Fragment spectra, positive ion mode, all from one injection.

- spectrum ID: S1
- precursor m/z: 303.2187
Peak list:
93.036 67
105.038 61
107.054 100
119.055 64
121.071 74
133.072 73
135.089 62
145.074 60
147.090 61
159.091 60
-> Fragments with one fitting formula: 159.091 C10H11N2+. Commonly read as 159.091 (tryptophan immonium), though other structures fit. No formula scored well. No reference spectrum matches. Elutes at 46 s.

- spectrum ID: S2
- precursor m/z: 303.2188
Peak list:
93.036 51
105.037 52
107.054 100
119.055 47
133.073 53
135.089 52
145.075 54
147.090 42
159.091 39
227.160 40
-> Fragments with one fitting formula: 159.091 C10H11N2+. Commonly read as 159.091 (tryptophan immonium), though other structures fit. No formula scored well. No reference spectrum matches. Elutes at 229 s.

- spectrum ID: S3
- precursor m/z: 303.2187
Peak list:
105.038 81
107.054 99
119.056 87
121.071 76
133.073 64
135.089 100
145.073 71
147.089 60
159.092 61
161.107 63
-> Fragments with one fitting formula: 161.107 C10H13N2+. No formula scored well. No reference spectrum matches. Elutes at 114 s.

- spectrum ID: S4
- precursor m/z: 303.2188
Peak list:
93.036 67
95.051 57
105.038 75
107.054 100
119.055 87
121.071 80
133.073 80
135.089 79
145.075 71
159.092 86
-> Fragments with one fitting formula: 159.092 C10H11N2+. Commonly read as 159.092 (tryptophan immonium), though other structures fit. No formula scored well. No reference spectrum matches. Elutes at 5 s.

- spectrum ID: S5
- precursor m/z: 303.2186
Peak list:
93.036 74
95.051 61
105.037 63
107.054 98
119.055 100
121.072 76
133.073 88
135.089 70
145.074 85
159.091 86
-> Fragments with one fitting formula: 159.091 C10H11N2+. Commonly read as 159.091 (tryptophan immonium), though other structures fit. No formula scored well. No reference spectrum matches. Elutes at 81 s.

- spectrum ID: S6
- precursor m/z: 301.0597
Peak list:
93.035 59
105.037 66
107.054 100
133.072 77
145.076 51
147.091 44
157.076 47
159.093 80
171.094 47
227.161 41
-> Fragments with one fitting formula: 157.076 C10H9N2+, 145.076 C9H9N2+. No formula scored well. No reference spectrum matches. Elutes at 27 s.

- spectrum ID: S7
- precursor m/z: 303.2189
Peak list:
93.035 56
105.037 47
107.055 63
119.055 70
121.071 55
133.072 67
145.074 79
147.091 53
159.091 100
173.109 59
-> No formula scored well. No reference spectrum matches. Elutes at 153 s.

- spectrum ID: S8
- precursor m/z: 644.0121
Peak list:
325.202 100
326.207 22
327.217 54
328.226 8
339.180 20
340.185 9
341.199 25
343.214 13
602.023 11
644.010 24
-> Reads as inorganic or metal-containing ion. A better scan would help confirm this. Elutes at 6 s.

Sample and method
Acquired on: maXis
Method: C18 reverse phase, ESI positive, maXis
Run type: blank
Data set: Sarcophyton coral samples from Palau
